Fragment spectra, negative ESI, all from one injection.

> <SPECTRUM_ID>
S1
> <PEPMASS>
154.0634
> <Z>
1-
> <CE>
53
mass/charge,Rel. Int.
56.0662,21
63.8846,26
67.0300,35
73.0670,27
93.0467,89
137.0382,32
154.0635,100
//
Neutral losses: NH3 to 137.0382. Retention 956 s.

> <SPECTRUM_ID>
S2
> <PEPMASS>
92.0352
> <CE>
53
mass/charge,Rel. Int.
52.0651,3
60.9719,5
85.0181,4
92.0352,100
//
Best ion formula, uncertain: C2H6NO3-. Retention 958 s.

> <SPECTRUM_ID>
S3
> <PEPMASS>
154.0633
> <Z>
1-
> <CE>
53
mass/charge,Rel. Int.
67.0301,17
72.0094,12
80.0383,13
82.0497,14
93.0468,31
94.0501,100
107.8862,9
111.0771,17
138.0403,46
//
Not annotated. Retention 962 s.

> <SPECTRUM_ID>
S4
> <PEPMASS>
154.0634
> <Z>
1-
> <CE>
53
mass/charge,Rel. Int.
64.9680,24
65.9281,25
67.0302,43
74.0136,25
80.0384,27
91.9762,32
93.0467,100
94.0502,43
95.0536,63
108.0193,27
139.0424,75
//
Best ion formula, uncertain: C6H8N3O2-. Some main peaks are unassigned, so the spectrum may be mixed. Retention 969 s.

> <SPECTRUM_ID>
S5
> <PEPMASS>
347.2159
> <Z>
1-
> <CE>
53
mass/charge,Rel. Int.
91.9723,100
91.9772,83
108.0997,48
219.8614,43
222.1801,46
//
Best ion formula, uncertain: C12H27N8O4-. Another ion of the same compound would help confirm this. Some main peaks are unassigned, so the spectrum may be mixed. Retention 989 s.

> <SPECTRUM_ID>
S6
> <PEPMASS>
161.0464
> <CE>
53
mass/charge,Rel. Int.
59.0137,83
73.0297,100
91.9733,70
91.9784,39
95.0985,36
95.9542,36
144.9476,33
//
Best ion formula, uncertain: C7H5N4O-. Another ion of the same compound would help confirm this. Some main peaks are unassigned, so the spectrum may be mixed. Retention 992 s.

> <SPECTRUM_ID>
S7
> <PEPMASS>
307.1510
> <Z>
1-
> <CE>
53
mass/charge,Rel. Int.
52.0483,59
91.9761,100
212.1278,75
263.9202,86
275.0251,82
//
Ion formula C12H23N2O7-; adduct and structure open. A better scan would help confirm this. Some main peaks are unassigned, so the spectrum may be mixed. Retention 1065 s.

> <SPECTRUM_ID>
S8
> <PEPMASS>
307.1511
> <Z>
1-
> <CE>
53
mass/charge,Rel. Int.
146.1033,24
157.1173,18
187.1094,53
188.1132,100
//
Ion formula C12H23N2O7-; adduct and structure open. A better scan would help confirm this. Retention 1088 s.

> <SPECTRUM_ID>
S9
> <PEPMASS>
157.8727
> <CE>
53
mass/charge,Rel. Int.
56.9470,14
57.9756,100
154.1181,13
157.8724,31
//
Reads as inorganic or metal-containing ion. A better scan would help confirm this. Confidence 0.78. Retention 1287 s.

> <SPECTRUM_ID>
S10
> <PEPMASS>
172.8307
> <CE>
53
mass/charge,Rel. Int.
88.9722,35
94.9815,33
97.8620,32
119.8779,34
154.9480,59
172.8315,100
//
Reads as inorganic or metal-containing ion. Confidence 0.65. Retention 1533 s.

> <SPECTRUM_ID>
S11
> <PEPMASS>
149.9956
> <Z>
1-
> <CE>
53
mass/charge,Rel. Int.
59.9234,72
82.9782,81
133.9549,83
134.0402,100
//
Reads as inorganic or metal-containing ion. Confidence 0.65. Retention 1756 s.

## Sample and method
Organism: Rattus norvegicus
MS platform: Thermo Q Exactive Orbitrap
Sample metadata: time: 3 weeks treatment; treatment: fluoxetine; material: serum; health: control (group housed); dose: 15 mg/kg/day; chromatography: HILIC; SeQuant ZIC-HILIC (150 x 2.1mm,5um)
Data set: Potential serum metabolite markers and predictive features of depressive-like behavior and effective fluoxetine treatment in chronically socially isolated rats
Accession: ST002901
